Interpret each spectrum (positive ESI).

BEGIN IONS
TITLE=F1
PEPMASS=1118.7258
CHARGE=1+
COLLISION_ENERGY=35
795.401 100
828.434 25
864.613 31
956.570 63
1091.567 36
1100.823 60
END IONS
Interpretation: Tentatively Aureobasidin A, CCC(C)C1NC(=O)C2CCCN2C(=O)C(Cc2ccccc2)N(C)C(=O)C(Cc2ccccc2)NC(=O)C(C(C)C)N(C)C(=O)C(C(C)CC)OC(=O)C(C(C)(C)O)N(C)C(=O)C(CC(C)C)NC(=O)C(C(C)C)N(C)C1=O or a related isomer (C60H92N8O11, [M+NH4]+). This ion alone may not settle the call. (p = 0.52). Retention time: 40.3 min.

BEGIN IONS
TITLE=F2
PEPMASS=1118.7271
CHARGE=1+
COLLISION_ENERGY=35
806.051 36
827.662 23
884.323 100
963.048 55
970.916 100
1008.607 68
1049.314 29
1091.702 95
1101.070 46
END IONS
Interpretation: Best ion formula, uncertain: C60H96N9O11+. This ion alone may not settle the call. Much of the strong signal is not assigned to this ion. Retention time: 40.3 min.

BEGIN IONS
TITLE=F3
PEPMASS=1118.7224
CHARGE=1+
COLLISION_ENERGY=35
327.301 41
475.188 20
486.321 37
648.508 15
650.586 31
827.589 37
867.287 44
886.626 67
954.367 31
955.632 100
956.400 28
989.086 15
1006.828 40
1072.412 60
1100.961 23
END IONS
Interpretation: Tentatively Aureobasidin A, CCC(C)C1NC(=O)C2CCCN2C(=O)C(Cc2ccccc2)N(C)C(=O)C(Cc2ccccc2)NC(=O)C(C(C)C)N(C)C(=O)C(C(C)CC)OC(=O)C(C(C)(C)O)N(C)C(=O)C(CC(C)C)NC(=O)C(C(C)C)N(C)C1=O or a related isomer (C60H92N8O11, [M+NH4]+). This ion alone may not settle the call. (p = 0.50). Retention time: 40.4 min.

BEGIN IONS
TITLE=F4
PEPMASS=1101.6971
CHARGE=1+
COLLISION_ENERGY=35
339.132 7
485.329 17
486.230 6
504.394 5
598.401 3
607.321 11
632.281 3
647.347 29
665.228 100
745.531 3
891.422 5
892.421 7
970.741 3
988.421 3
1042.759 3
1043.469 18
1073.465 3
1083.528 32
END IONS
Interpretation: Tentatively Aureobasidin A, CCC(C)C1NC(=O)C2CCCN2C(=O)C(Cc2ccccc2)N(C)C(=O)C(Cc2ccccc2)NC(=O)C(C(C)C)N(C)C(=O)C(C(C)CC)OC(=O)C(C(C)(C)O)N(C)C(=O)C(CC(C)C)NC(=O)C(C(C)C)N(C)C1=O or a related isomer (C60H92N8O11, [M+H]+). This scan alone may not settle the call. (p = 0.52). Retention time: 40.4 min.
Possible structures for C60H92N8O11 [M+H]+ (probability): Aureobasidin A, CCC(C)C1NC(=O)C2CCCN2C(=O)C(Cc2ccccc2)N(C)C(=O)C(Cc2ccccc2)NC(=O)C(C(C)C)N(C)C(=O)C(C(C)CC)OC(=O)C(C(C)(C)O)N(C)C(=O)C(CC(C)C)NC(=O)C(C(C)C)N(C)C1=O: 52%; CCC(C)C1OC(=O)C(C(C)(C)O)N(C)C(=O)C(CC(C)C)NC(=O)C(C(C)C)N(C)C(=O)C(CC(C)C)NC(=O)C2CCCN2C(=O)C(Cc2ccccc2)N(C)C(=O)C(Cc2ccccc2)NC(=O)C(C(C)C)N(C)C1=O: 9%; CCC(C)C1NC(=O)C2CCCN2C(=O)C(Cc2ccccc2)N(C)C(=O)C(Cc2ccccc2)NC(=O)C(C(C)C)N(C)C(=O)C(C(C)CC)OC(=O)C(C(O)CC)N(C)C(=O)C(CC(C)C)NC(=O)C(C(C)C)N(C)C1=O: 5%; CCC(C)C1N=C(O)C2CCCN2C(=O)C(C(O)c2ccccc2)N(C)C(=O)C(Cc2ccccc2)N=C(O)C(C(C)C)N(C)C(=O)C(C(C)CC)OC(=O)C(C(C)C)N(C)C(=O)C(CC(C)C)N=C(O)C(C(C)C)N(C)C1=O: 3%; something else: 31%

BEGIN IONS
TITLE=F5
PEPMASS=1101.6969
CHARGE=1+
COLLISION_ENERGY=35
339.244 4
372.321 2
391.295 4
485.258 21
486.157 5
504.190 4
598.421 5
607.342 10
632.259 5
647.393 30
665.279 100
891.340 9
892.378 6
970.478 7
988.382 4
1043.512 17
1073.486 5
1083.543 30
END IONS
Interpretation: Tentatively Aureobasidin A, CCC(C)C1NC(=O)C2CCCN2C(=O)C(Cc2ccccc2)N(C)C(=O)C(Cc2ccccc2)NC(=O)C(C(C)C)N(C)C(=O)C(C(C)CC)OC(=O)C(C(C)(C)O)N(C)C(=O)C(CC(C)C)NC(=O)C(C(C)C)N(C)C1=O or a related isomer (C60H92N8O11, [M+H]+). (p = 0.56). Retention time: 40.4 min.
Possible structures for C60H92N8O11 [M+H]+ (probability): Aureobasidin A, CCC(C)C1NC(=O)C2CCCN2C(=O)C(Cc2ccccc2)N(C)C(=O)C(Cc2ccccc2)NC(=O)C(C(C)C)N(C)C(=O)C(C(C)CC)OC(=O)C(C(C)(C)O)N(C)C(=O)C(CC(C)C)NC(=O)C(C(C)C)N(C)C1=O: 56%; something else: 44%

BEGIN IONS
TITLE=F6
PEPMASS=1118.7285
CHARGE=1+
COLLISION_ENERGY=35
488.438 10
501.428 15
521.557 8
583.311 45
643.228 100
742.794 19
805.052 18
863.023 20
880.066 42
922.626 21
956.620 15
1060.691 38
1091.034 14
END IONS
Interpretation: Best ion formula, uncertain: C60H96N9O11+. This ion alone may not settle the call. Retention time: 40.4 min.

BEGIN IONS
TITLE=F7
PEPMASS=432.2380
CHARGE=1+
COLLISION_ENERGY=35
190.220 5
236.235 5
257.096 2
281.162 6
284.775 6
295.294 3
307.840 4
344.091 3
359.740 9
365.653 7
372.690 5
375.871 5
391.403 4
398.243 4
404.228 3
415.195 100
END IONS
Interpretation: Best ion formula, uncertain: C24H34NO6+. This scan alone may not settle the call. Retention time: 40.4 min.

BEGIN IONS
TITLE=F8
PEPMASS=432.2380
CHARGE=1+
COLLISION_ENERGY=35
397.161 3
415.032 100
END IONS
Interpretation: Best ion formula, uncertain: C24H34NO6+. This scan alone may not settle the call. Much of the strong signal is not assigned to this ion. Retention time: 40.4 min.

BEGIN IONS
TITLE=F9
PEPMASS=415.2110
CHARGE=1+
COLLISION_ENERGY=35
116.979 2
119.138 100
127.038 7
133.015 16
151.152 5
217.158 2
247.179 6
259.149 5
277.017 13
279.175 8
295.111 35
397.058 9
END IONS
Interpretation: Best ion formula, uncertain: C24H31O6+. This ion alone may not settle the call. Much of the strong signal is not assigned to this ion. Retention time: 40.4 min.

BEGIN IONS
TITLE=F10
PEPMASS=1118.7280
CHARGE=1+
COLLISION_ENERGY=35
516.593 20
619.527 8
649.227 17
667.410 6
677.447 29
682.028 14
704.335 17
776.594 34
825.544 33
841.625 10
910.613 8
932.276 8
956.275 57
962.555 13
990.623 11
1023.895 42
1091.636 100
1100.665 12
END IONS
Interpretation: Best ion formula, uncertain: C60H96N9O11+. This ion alone may not settle the call. Much of the strong signal is not assigned to this ion. Retention time: 40.4 min.

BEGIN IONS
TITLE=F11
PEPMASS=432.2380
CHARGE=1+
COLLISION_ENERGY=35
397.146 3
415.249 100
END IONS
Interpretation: Best ion formula, uncertain: C24H34NO6+. This scan alone may not settle the call. Much of the strong signal is not assigned to this ion. Retention time: 40.5 min.

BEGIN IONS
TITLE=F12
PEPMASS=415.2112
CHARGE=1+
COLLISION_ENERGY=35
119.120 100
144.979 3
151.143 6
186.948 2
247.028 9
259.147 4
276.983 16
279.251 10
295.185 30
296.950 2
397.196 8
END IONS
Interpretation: Best ion formula, uncertain: C24H31O6+. This ion alone may not settle the call. Much of the strong signal is not assigned to this ion. Retention time: 40.5 min.

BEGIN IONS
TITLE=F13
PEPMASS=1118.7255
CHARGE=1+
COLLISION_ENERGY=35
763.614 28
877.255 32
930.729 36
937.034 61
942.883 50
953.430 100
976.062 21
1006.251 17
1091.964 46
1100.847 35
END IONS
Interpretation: Best ion formula, uncertain: C60H96N9O11+. This ion alone may not settle the call. Much of the strong signal is not assigned to this ion. Retention time: 40.5 min.

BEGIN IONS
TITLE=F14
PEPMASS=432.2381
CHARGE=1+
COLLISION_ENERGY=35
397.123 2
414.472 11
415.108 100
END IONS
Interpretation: Best ion formula, uncertain: C24H34NO6+. This scan alone may not settle the call. Much of the strong signal is not assigned to this ion. Retention time: 40.5 min.

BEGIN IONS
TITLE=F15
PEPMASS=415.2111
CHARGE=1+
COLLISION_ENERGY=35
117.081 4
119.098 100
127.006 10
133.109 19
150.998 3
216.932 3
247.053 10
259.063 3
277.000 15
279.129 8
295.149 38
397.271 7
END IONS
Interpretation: Best ion formula, uncertain: C24H31O6+. This ion alone may not settle the call. Much of the strong signal is not assigned to this ion. Retention time: 40.5 min.

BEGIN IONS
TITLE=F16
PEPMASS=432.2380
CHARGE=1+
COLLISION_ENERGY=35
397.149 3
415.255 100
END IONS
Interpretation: Best ion formula, uncertain: C24H34NO6+. This scan alone may not settle the call. Much of the strong signal is not assigned to this ion. Retention time: 40.5 min.

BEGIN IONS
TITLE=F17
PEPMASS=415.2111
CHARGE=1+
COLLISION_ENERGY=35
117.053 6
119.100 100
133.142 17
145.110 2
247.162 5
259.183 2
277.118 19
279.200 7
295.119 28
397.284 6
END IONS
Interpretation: Best ion formula, uncertain: C24H31O6+. This ion alone may not settle the call. Much of the strong signal is not assigned to this ion. Retention time: 40.6 min.

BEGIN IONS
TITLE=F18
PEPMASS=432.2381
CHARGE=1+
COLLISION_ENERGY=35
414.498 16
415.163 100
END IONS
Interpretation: Best ion formula, uncertain: C24H34NO6+. This scan alone may not settle the call. Much of the strong signal is not assigned to this ion. Retention time: 40.6 min.

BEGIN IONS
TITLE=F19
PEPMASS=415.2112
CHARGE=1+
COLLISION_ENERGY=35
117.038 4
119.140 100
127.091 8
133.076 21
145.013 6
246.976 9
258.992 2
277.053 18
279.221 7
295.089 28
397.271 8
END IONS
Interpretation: Best ion formula, uncertain: C24H31O6+. This ion alone may not settle the call. Much of the strong signal is not assigned to this ion. Retention time: 40.6 min.

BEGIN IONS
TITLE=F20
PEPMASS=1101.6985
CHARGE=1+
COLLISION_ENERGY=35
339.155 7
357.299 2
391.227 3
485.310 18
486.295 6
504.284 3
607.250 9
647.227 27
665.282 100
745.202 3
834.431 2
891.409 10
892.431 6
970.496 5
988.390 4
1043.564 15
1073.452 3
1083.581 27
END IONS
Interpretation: Tentatively Aureobasidin A, CCC(C)C1NC(=O)C2CCCN2C(=O)C(Cc2ccccc2)N(C)C(=O)C(Cc2ccccc2)NC(=O)C(C(C)C)N(C)C(=O)C(C(C)CC)OC(=O)C(C(C)(C)O)N(C)C(=O)C(CC(C)C)NC(=O)C(C(C)C)N(C)C1=O or a related isomer (C60H92N8O11, [M+H]+). (p = 0.57). Retention time: 40.6 min.
Possible structures for C60H92N8O11 [M+H]+ (probability): Aureobasidin A, CCC(C)C1NC(=O)C2CCCN2C(=O)C(Cc2ccccc2)N(C)C(=O)C(Cc2ccccc2)NC(=O)C(C(C)C)N(C)C(=O)C(C(C)CC)OC(=O)C(C(C)(C)O)N(C)C(=O)C(CC(C)C)NC(=O)C(C(C)C)N(C)C1=O: 57%; something else: 43%

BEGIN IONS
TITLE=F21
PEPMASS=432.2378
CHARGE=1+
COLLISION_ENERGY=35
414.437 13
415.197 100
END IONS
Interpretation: Best ion formula, uncertain: C24H34NO6+. This scan alone may not settle the call. Retention time: 40.6 min.

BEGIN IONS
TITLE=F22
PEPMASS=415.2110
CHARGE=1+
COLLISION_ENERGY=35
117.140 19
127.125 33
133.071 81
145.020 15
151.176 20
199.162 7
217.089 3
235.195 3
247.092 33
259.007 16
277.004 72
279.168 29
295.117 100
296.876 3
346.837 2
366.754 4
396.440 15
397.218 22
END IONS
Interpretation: Best ion formula, uncertain: C24H31O6+. This ion alone may not settle the call. Much of the strong signal is not assigned to this ion. Retention time: 40.6 min.

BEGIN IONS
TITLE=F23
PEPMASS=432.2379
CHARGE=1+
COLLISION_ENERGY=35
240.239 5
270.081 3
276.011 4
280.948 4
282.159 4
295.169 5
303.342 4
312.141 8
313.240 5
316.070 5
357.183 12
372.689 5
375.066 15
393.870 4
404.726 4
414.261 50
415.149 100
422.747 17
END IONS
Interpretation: Best ion formula, uncertain: C24H34NO6+. This scan alone may not settle the call. Much of the strong signal is not assigned to this ion. Retention time: 40.6 min.

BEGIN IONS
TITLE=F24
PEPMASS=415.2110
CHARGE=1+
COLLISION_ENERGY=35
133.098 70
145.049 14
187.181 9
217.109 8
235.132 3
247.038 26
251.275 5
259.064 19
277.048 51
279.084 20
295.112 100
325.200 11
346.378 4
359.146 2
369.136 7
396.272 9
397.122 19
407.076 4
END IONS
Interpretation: Best ion formula, uncertain: C24H31O6+. This ion alone may not settle the call. Much of the strong signal is not assigned to this ion. Retention time: 40.6 min.

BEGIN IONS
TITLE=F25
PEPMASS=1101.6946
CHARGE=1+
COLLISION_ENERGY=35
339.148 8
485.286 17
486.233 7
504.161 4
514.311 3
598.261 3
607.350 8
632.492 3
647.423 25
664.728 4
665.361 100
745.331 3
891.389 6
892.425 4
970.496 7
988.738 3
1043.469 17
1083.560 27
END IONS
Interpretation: Tentatively Aureobasidin A, CCC(C)C1NC(=O)C2CCCN2C(=O)C(Cc2ccccc2)N(C)C(=O)C(Cc2ccccc2)NC(=O)C(C(C)C)N(C)C(=O)C(C(C)CC)OC(=O)C(C(C)(C)O)N(C)C(=O)C(CC(C)C)NC(=O)C(C(C)C)N(C)C1=O or a related isomer (C60H92N8O11, [M+H]+). This scan alone may not settle the call. (p = 0.52). Retention time: 40.6 min.
Possible structures for C60H92N8O11 [M+H]+ (probability): Aureobasidin A, CCC(C)C1NC(=O)C2CCCN2C(=O)C(Cc2ccccc2)N(C)C(=O)C(Cc2ccccc2)NC(=O)C(C(C)C)N(C)C(=O)C(C(C)CC)OC(=O)C(C(C)(C)O)N(C)C(=O)C(CC(C)C)NC(=O)C(C(C)C)N(C)C1=O: 52%; CCC(C)C1OC(=O)C(C(C)(C)O)N(C)C(=O)C(CC(C)C)NC(=O)C(C(C)C)N(C)C(=O)C(CC(C)C)NC(=O)C2CCCN2C(=O)C(Cc2ccccc2)N(C)C(=O)C(Cc2ccccc2)NC(=O)C(C(C)C)N(C)C1=O: 5%; something else: 43%

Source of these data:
Source given for the study: Brassica oleracea var. capitata
Instrument: LTQ-FT (Thermo Fisher Scientific)
Run details: cultivar: Kanpachi; tissue: leaf; organism: Brassica oleracea var. capitata
Study: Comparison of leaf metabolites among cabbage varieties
